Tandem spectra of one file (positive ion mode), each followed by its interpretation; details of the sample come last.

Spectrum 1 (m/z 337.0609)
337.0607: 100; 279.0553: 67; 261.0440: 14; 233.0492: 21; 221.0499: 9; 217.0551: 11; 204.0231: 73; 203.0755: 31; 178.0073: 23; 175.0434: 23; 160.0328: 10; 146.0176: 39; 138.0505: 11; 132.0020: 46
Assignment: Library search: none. Ranked ion formulas (unconfirmed): C9H13N4O10+ (97% of fragment height). Observed at 0.3 min.

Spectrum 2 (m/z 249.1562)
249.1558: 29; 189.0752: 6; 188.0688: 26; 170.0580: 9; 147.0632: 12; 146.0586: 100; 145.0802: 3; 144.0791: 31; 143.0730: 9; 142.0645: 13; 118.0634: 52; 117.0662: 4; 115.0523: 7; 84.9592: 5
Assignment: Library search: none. Ranked ion formulas (unconfirmed): C14H21N2O2+ (61% of fragment height). Observed at 1.6 min.

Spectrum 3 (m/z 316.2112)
316.2082: 27 [C16H30NO5+ precursor]; 128.1065: 6 [C7H14NO+]; 123.1148: 48 [C9H15+]; 115.0379: 6 [C5H7O3+]; 102.0903: 100 [C5H12NO+]; 95.0843: 7 [C7H11+]; 84.0800: 12 [C5H10N+]; 81.0689: 13 [C6H9+]
Assignment: Likely formula C16H29NO5 ([M+H]+, ion C16H30NO5+). A better scan would help confirm this. Observed at 2.9 min.
Ranked candidates for C16H29NO5 [M+H]+: COC(=O)CCC(=O)OCCN1C(C)(C)CC(O)CC1(C)C: 9%; CC1(C)CC(OC(=O)CCCC(=O)O)CC(C)(C)N1CCO (in silico): 3%; not listed: 88%

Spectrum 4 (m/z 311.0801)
311.0795: 15 [C12H15N4O4S+ precursor]; 245.1024: 11 [C12H13N4O2+ (H2O2S lost)]; 230.0787: 5; 218.0215: 9 [C6H8N3O4S+ (C6H7N lost)]; 173.0570: 9; 157.0779: 6; 156.0753: 100 [C6H10N3O2+]; 156.0097: 37 [C6H6NO2S+]; 155.0667: 7; 154.0594: 11 [C6H8N3O2+]; 141.0521: 5; 127.0484: 4 [C5H7N2O2+]; 108.0431: 41 [C6H6NO+]; 92.0484: 22 [C6H6N+]
Assignment: [M+H]+ of C12H14N4O4S, probably Sulfadimethoxine, COc1cc(NS(=O)(=O)c2ccc(N)cc2)nc(OC)n1. Class: Benzene and substituted derivatives. Observed at 4.5 min.
Ranked candidates for C12H14N4O4S [M+H]+: Sulfadimethoxine, COc1cc(NS(=O)(=O)c2ccc(N)cc2)nc(OC)n1: 79%; sulphamoprine, COc1cc(OC)nc(NS(=O)(=O)c2ccc(N)cc2)n1: 9%; Sulfadoxine, COc1ncnc(NS(=O)(=O)c2ccc(N)cc2)c1OC: 5%; not listed: 7%

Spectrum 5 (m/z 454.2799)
454.2788: 100 [C24H40NO7+ precursor]; 437.2730: 4; 436.2679: 14 [C24H38NO6+ (H2O lost)]; 308.2240: 10; 291.2162: 10; 290.2107: 74 [C18H28NO2+]; 272.1971: 4 [C18H26NO+]; 209.1652: 3; 179.1302: 3; 111.0413: 2; 110.0711: 2
Assignment: Likely formula C24H39NO7 ([M+H]+, ion C24H40NO7+). Observed at 4.5 min.

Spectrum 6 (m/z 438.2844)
438.2845: 93 [C24H40NO6+ precursor]; 420.2715: 8 [C24H38NO5+ (H2O lost)]; 418.2620: 13; 371.1665: 5; 292.2213: 19; 290.2150: 5; 275.2201: 15; 274.2158: 100 [C18H28NO+]; 246.2273: 7
Assignment: Best ion formula, uncertain: C24H40NO6+. Observed at 4.7 min.

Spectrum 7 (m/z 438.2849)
438.2845: 100 [C24H40NO6+ precursor]; 418.2580: 5; 292.2263: 17 [C18H30NO2+]; 275.2190: 10; 274.2166: 70 [C18H28NO+]; 274.1569: 5; 189.0419: 5; 135.0014: 4; 111.0465: 4
Assignment: Best ion formula, uncertain: C24H40NO6+. Observed at 4.7 min.

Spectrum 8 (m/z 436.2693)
436.2684: 100 [C24H38NO6+ precursor]; 418.2610: 8; 308.2193: 7 [C18H30NO3+]; 291.2142: 13; 290.2118: 36 [C18H28NO2+]; 274.2117: 7
Assignment: Best ion formula, uncertain: C24H38NO6+. Observed at 4.9 min.
Ranked candidates for C24H37NO6 [M+H]+: COC1=C(C)C(=O)OC12C(=O)C(C)C1C3CCCC(C(O)CC(C)C)N3CCCC12O (in silico): 14%; not listed: 86%

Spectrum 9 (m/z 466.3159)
466.3156: 46 [C26H44NO6+ precursor]; 413.2888: 61; 412.2865: 100; 338.2558: 17; 337.2519: 81; 319.2385: 40 [C24H31+]; 302.2474: 53 [C20H32NO+]; 227.1786: 16 [C17H23+]; 227.1413: 34 [C16H19O+]; 213.1614: 32 [C16H21+]; 185.1299: 15 [C14H17+]; 158.0791: 15 [C7H12NO3+]; 147.1166: 14 [C11H15+]; 133.1001: 16 [C10H13+]
Assignment: [M+H]+ of C26H43NO6, probably glycocholic acid, CC(CCC(=O)NCC(=O)O)C1CCC2C3C(O)CC4CC(O)CCC4(C)C3CC(O)C12C. Class: Steroids and steroid derivatives. Observed at 5.3 min.
Ranked candidates for C26H43NO6 [M+H]+: glycocholic acid, CC(CCC(=O)NCC(=O)O)C1CCC2C3C(O)CC4CC(O)CCC4(C)C3CC(O)C12C: 86%; not listed: 14%

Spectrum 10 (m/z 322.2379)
322.2368: 100 [C19H32NO3+ precursor]; 291.2139: 10; 290.2108: 51 [C18H28NO2+ (CH4O lost)]; 263.2182: 1; 262.2151: 9 [C17H28NO+ (C2H4O2 lost)]; 192.1369: 2 [C12H18NO+]; 180.1340: 1; 179.1278: 5; 178.1203: 1; 137.0831: 2; 136.0743: 4 [C8H10NO+]; 123.0666: 3; 122.0585: 3 [C7H8NO+]
Assignment: [M+H]+ of C19H31NO3; a weak lead is methyl 12-(5-hydroxy-6-methyl-2-pyridinyl)dodecanoate, COC(=O)CCCCCCCCCCCc1ccc(O)c(C)n1 or something close to it. Observed at 5.3 min.
Ranked candidates for C19H31NO3 [M+H]+: methyl 12-(5-hydroxy-6-methyl-2-pyridinyl)dodecanoate, COC(=O)CCCCCCCCCCCc1ccc(O)c(C)n1: 27%; not listed: 73%

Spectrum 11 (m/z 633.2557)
633.2527: 31 [C33H37N4O9+ precursor]; 430.1662: 6; 429.1643: 11; 427.1527: 14; 411.1564: 10; 327.1327: 8; 317.1104: 5 [C16H17N2O5+]; 301.1198: 7; 300.1408: 21; 299.1384: 100; 286.1301: 9 [C19H16N3+]; 271.1067: 6; 255.1105: 9 [C15H15N2O2+]; 205.0951: 6 [C11H13N2O2+]
Assignment: Best ion formula, uncertain: C33H37N4O9+. Observed at 5.8 min.

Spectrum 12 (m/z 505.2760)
505.2739: 12 [C26H42NaO8+ precursor]; 487.2668: 8 [C26H40NaO7+ (H2O lost)]; 331.2457: 7; 330.2478: 34; 329.2440: 100; 311.2361: 4 [C22H31O+]; 217.0300: 8; 199.0191: 9 [C6H8NaO6+]; 105.0704: 4 [C8H9+]; 93.0668: 5
Assignment: Likely formula C26H42O8 ([M+Na]+, ion C26H42NaO8+). Observed at 6.1 min.

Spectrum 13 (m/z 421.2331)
421.2328: 100 [C18H39NaO7P+ precursor]; 419.1827: 74; 322.1493: 9; 321.1435: 85 [C12H27NaO6P+]; 285.1068: 3; 221.0539: 35; 203.0434: 11; 146.9800: 38 [C2H5NaO4P+]
Assignment: Likely formula C18H39O7P ([M+Na]+, ion C18H39NaO7P+). A better scan would help confirm this. Observed at 7.4 min.
Ranked candidates for C18H39O7P [M+Na]+: Tri(butoxyethyl)phosphate, CCCCOCCOP(=O)(OCCOCCCC)OCCOCCCC: 16%; not listed: 84%

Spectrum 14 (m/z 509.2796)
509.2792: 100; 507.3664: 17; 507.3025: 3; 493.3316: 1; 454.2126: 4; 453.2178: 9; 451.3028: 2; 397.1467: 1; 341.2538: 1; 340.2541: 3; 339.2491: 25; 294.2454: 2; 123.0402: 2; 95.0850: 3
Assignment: Best ion formula, uncertain: C29H43NaO4P+. This ion alone may not settle the call. Observed at 8.2 min.

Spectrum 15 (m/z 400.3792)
400.3809: 8; 313.3051: 4 [C20H41O2+ (C4H9NO lost)]; 312.2969: 21; 311.2938: 100 [C20H39O2+ (C4H11NO lost)]
Assignment: [M]+ of C24H50NO3; a weak lead is 2-hydroxyethyl-dimethyl-(2-octadecanoyloxyethyl)azanium, CCCCCCCCCCCCCCCCCC(=O)OCC[N+](C)(C)CCO or something close to it. Observed at 8.3 min.
Ranked candidates for C24H50NO3 [M]+: 2-hydroxyethyl-dimethyl-(2-octadecanoyloxyethyl)azanium, CCCCCCCCCCCCCCCCCC(=O)OCC[N+](C)(C)CCO: 59%; not listed: 41%

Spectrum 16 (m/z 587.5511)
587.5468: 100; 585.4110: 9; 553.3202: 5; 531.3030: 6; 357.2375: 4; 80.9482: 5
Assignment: Best ion formula, uncertain: C36H72N2NaO2+. This ion alone may not settle the call. Observed at 8.8 min.

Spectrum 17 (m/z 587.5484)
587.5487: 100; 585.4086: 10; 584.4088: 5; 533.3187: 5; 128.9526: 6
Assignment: Composition C36H72N2NaO2+; not identified further. This ion alone may not settle the call. Observed at 8.8 min.

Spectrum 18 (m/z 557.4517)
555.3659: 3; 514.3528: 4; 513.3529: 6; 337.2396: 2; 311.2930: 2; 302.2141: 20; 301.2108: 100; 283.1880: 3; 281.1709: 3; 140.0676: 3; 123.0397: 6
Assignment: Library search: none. Ranked ion formulas (unconfirmed): C31H61N2O6+ (82% of fragment height). Observed at 9.0 min.

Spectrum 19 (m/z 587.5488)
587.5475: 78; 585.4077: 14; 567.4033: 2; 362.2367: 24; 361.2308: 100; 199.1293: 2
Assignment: Composition C36H72N2NaO2+; not identified further. This ion alone may not settle the call. Much of the strong signal is not assigned to this ion. Observed at 9.1 min.

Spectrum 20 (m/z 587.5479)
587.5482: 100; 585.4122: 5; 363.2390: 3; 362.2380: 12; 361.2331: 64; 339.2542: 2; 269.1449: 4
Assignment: Composition C36H72N2NaO2+; not identified further. This ion alone may not settle the call. Observed at 9.1 min.

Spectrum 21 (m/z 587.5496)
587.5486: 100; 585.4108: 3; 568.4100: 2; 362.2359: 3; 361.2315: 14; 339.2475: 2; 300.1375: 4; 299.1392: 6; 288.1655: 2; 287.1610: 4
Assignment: Composition C36H72N2NaO2+; not identified further. This ion alone may not settle the call. Observed at 9.3 min.

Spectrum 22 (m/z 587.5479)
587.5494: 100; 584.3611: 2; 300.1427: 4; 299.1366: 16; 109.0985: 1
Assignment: Composition C36H72N2NaO2+; not identified further. This ion alone may not settle the call. Observed at 9.4 min.

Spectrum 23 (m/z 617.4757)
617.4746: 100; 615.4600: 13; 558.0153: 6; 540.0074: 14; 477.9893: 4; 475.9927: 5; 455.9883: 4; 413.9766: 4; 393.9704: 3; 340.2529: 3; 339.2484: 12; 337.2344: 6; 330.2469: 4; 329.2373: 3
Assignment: Best ion formula, uncertain: C36H66NaO6+. A better scan would help confirm this. Observed at 9.6 min.

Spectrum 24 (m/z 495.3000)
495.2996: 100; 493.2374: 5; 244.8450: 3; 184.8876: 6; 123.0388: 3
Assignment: Composition C29H45NaO3P+; not identified further. This ion alone may not settle the call. Observed at 9.8 min.

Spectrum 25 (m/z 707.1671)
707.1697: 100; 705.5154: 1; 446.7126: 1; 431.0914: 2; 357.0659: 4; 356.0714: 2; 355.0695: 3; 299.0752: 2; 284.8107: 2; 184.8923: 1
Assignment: Likely siloxane background ion. A better scan would help confirm this. Observed at 10.1 min.

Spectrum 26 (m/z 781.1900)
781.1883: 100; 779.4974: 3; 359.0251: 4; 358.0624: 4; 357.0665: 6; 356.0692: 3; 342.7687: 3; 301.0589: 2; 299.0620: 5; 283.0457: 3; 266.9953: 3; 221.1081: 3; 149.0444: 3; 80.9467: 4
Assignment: Likely siloxane background ion. A better scan would help confirm this. Observed at 10.6 min.

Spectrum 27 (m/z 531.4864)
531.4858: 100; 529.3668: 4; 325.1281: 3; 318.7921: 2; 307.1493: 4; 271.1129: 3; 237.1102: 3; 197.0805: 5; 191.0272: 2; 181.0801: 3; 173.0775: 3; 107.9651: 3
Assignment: Composition C32H64N2NaO2+; not identified further. This ion alone may not settle the call. Observed at 11.2 min.

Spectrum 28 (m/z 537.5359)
537.5370: 3; 300.3071: 4; 299.3042: 21 [C18H39N2O+]; 284.2853: 2; 283.2815: 20; 282.2787: 100 [C18H36NO+]; 281.2941: 19 [C18H37N2+]
Assignment: [M+H]+ of C34H68N2O2; a weak lead is N-[2-(hexadecanoylamino)ethyl]hexadecanamide, CCCCCCCCCCCCCCCC(=O)NCCNC(=O)CCCCCCCCCCCCCCC or something close to it. Class: Fatty Acyls. Observed at 12.0 min.
Ranked candidates for C34H68N2O2 [M+H]+: N-[2-(hexadecanoylamino)ethyl]hexadecanamide, CCCCCCCCCCCCCCCC(=O)NCCNC(=O)CCCCCCCCCCCCCCC: 68%; not listed: 32%

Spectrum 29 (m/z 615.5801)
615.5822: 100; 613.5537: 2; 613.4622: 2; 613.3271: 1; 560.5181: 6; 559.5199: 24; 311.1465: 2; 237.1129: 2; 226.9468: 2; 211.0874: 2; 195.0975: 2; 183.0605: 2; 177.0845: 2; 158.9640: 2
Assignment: Likely inorganic or metal-containing ion. A better scan would help confirm this. Observed at 12.0 min.

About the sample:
Source: Homo sapiens
Mass spectrometer: maXis
Preparation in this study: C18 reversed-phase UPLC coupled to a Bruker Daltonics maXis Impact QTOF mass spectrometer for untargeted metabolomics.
Study design: Untargeted metabolomics of human fecal and plasma samples, a subset of two larger datasets, matched between the two sample types.
This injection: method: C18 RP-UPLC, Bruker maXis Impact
Title: ONR Fecal match - ONR Plasma match
Keywords: human feces, human plasma
